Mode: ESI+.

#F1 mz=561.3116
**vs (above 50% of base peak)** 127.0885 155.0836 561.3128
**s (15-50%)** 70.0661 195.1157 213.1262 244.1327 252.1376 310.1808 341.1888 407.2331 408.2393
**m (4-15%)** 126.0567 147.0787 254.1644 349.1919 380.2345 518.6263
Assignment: Fragments with one fitting formula: 70.0661 C4H8N+. Possible markers: 70.0661 (proline immonium). Observed at 2.5 min.

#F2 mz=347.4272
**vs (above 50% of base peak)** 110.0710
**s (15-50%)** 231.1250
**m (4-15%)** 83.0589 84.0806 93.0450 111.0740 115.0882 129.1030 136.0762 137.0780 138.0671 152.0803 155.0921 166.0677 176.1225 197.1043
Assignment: Fragments with one fitting formula: 110.0710 C5H8N3+, 93.0450 C5H5N2+, 84.0806 C5H10N+. Possible markers: 110.0710 (histidine immonium). Observed at 2.9 min.

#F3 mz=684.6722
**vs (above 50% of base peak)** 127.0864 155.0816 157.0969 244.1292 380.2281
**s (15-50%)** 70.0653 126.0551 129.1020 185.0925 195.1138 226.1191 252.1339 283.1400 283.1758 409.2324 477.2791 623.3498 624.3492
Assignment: Fragments with one fitting formula: 70.0653 C4H8N+. Possible markers: 70.0653 (proline immonium). Observed at 2.8 min.

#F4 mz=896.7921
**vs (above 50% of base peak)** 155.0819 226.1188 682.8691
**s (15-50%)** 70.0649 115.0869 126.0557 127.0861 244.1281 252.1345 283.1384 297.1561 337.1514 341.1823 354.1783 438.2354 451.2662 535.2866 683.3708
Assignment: Fragments with one fitting formula: 115.0869 C5H11N2O+, 70.0649 C4H8N+. Possible markers: 70.0649 (proline immonium). Observed at 3.0 min.

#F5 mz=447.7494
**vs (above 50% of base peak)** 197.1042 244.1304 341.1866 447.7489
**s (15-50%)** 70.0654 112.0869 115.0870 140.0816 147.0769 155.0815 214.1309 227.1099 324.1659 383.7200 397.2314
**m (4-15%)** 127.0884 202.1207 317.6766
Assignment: Fragments with one fitting formula: 115.0870 C5H11N2O+, 112.0869 C5H10N3+, 70.0654 C4H8N+. Possible markers: 70.0654 (proline immonium). Observed at 0.6 min.

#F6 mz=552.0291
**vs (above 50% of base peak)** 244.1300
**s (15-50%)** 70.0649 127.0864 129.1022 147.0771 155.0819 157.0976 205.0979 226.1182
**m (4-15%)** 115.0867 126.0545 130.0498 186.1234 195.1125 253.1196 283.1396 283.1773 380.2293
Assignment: Fragments with one fitting formula: 130.0498 C5H8NO3+, 115.0867 C5H11N2O+, 70.0649 C4H8N+. Possible markers: 70.0649 (proline immonium). Observed at 2.4 min.

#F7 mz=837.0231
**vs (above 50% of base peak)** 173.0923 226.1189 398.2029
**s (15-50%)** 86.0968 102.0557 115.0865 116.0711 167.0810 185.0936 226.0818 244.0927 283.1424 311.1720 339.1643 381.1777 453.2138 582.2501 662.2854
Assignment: Fragments with one fitting formula: 173.0923 C7H13N2O3+, 116.0711 C5H10NO2+, 115.0865 C5H11N2O+, 102.0557 C4H8NO2+, 86.0968 C5H12N+. Possible markers: 86.0968 (leucine or isoleucine immonium). Observed at 3.6 min.

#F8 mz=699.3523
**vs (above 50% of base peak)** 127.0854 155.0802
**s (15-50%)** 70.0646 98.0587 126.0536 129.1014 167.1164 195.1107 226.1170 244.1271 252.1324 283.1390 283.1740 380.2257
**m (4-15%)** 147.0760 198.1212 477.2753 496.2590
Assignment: Fragments with one fitting formula: 147.0760 C5H11N2O3+, 70.0646 C4H8N+. Possible markers: 70.0646 (proline immonium). Observed at 2.7 min.

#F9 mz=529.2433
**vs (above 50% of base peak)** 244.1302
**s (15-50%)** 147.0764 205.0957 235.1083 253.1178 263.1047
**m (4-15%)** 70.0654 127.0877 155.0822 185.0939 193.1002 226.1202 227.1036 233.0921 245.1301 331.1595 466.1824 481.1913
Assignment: Fragments with one fitting formula: 147.0764 C5H11N2O3+, 70.0654 C4H8N+. Observed at 1.2 min.

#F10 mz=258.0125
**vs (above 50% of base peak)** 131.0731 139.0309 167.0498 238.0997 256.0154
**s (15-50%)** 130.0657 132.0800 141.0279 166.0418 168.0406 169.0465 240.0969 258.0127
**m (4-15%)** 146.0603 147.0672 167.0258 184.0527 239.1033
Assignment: No annotation. Observed at 3.2 min.

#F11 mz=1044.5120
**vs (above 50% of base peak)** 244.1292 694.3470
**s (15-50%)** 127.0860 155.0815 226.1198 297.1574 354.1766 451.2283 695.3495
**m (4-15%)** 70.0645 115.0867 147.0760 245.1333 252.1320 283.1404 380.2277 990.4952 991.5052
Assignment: Fragments with one fitting formula: 147.0760 C5H11N2O3+, 115.0867 C5H11N2O+, 70.0645 C4H8N+. Observed at 2.9 min.

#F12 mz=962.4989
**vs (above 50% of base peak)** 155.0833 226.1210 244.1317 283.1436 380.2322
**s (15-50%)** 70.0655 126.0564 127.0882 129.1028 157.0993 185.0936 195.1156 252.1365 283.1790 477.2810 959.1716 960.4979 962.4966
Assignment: Fragments with one fitting formula: 126.0564 C6H8NO2+, 70.0655 C4H8N+. Possible markers: 70.0655 (proline immonium). Observed at 2.8 min.

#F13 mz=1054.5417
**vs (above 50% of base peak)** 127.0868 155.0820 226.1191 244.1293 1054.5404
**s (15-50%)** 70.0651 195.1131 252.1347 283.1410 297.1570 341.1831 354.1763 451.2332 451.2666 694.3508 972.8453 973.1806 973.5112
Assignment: Fragments with one fitting formula: 70.0651 C4H8N+. Possible markers: 70.0651 (proline immonium). Observed at 2.9 min.

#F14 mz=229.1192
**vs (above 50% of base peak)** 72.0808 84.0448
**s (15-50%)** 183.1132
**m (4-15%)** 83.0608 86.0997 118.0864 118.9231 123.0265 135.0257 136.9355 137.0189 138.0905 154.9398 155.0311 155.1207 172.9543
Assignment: [M+H]+ of C10H16N2O4; a weak lead is Pyroglutamylvaline, CC(C)C(NC(=O)C1CCC(=O)N1)C(=O)O or something close to it. Class: Carboxylic acids and derivatives. Estimated probability 0.65. Observed at 1.4 min.
Ranked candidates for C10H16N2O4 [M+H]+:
- 0.44 Pyroglutamylvaline, CC(C)C(NC(=O)C1CCC(=O)N1)C(=O)O
- 0.56 none of these
Peak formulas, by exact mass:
- m/z 72.0808 C4H10N+
- m/z 83.0608 C4H7N2+
- m/z 84.0448 C4H6NO+
- m/z 118.0864 C5H12NO2+
- m/z 183.1132 C9H15N2O2+

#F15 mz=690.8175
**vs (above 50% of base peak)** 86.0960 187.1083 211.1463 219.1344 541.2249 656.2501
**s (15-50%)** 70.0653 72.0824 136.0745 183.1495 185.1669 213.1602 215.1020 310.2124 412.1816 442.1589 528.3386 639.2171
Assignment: Fragments with one fitting formula: 86.0960 C5H12N+, 70.0653 C4H8N+. Possible markers: 86.0960 (leucine or isoleucine immonium), 70.0653 (proline immonium). Observed at 3.8 min.

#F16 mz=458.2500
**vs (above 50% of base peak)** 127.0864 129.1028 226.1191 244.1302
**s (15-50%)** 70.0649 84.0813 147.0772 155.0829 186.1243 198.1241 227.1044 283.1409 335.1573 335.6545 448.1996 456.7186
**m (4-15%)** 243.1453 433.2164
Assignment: Fragments with one fitting formula: 84.0813 C5H10N+, 70.0649 C4H8N+. Possible markers: 84.0813 (lysine or pipecolate immonium), 70.0649 (proline immonium). Tentative formulas, best first: C21H36N3O8+ 0.09. Observed at 1.5 min.

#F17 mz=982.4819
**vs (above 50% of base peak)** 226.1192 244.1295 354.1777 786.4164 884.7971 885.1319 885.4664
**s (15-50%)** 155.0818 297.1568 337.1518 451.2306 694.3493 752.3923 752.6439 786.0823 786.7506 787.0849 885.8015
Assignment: Unassigned. Observed at 3.0 min.

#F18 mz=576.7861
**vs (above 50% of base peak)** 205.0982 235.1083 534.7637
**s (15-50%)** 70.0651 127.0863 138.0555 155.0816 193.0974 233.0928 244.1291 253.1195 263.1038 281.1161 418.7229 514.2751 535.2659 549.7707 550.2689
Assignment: Fragments with one fitting formula: 70.0651 C4H8N+. Possible markers: 70.0651 (proline immonium). Observed at 1.2 min.

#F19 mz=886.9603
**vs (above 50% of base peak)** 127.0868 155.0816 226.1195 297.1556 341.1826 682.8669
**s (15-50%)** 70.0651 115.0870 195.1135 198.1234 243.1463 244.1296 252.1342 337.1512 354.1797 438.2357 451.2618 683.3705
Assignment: Fragments with one fitting formula: 115.0870 C5H11N2O+, 70.0651 C4H8N+. Possible markers: 70.0651 (proline immonium). Observed at 3.0 min.

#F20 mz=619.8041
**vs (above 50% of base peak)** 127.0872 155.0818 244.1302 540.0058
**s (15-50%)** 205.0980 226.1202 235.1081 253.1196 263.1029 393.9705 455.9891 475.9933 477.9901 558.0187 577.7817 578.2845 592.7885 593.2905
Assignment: No confident match or formula. Observed at 0.7 min.

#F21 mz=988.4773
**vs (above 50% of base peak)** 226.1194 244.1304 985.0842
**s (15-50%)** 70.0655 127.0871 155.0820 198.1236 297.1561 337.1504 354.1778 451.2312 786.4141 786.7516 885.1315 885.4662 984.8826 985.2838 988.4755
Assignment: Fragments with one fitting formula: 70.0655 C4H8N+. Possible markers: 70.0655 (proline immonium). Observed at 3.0 min.

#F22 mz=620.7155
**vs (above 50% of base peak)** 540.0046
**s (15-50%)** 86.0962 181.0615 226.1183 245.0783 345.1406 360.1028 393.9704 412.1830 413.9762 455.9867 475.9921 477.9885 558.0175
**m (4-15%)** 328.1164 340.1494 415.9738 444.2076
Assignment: Fragments with one fitting formula: 86.0962 C5H12N+. Possible markers: 86.0962 (leucine or isoleucine immonium). Observed at 3.0 min.

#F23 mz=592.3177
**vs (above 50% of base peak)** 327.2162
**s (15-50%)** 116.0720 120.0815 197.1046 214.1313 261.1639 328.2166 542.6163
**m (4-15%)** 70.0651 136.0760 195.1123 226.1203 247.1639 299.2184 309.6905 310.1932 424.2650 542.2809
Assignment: Fragments with one fitting formula: 120.0815 C8H10N+, 116.0720 C5H10NO2+, 70.0651 C4H8N+. Possible markers: 120.0815 (phenylalanine immonium). Observed at 3.9 min.

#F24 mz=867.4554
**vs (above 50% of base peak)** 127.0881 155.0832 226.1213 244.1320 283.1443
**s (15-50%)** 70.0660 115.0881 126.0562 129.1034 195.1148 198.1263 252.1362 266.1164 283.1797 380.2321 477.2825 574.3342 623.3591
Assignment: Fragments with one fitting formula: 129.1034 C6H13N2O+, 126.0562 C6H8NO2+, 115.0881 C5H11N2O+, 70.0660 C4H8N+. Possible markers: 70.0660 (proline immonium). Observed at 2.8 min.

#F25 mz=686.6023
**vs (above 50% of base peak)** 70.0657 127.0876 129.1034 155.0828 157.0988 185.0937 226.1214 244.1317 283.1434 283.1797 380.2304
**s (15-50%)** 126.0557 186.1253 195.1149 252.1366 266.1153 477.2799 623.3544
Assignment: Fragments with one fitting formula: 129.1034 C6H13N2O+, 70.0657 C4H8N+. Possible markers: 70.0657 (proline immonium). Observed at 2.8 min.

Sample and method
Source: Homo sapiens
Instrument: maXis
Study design: Saliva from ten healthy volunteers was collected at nine time points over a day, with some time points taken before and after tooth brushing. The study profiles saliva metabolite variation over time and with brushing.
Run details: method: Vials; extract: methanol; time: time point 7; material: saliva
Dataset: SEED - Saliva Metabolomics
MassIVE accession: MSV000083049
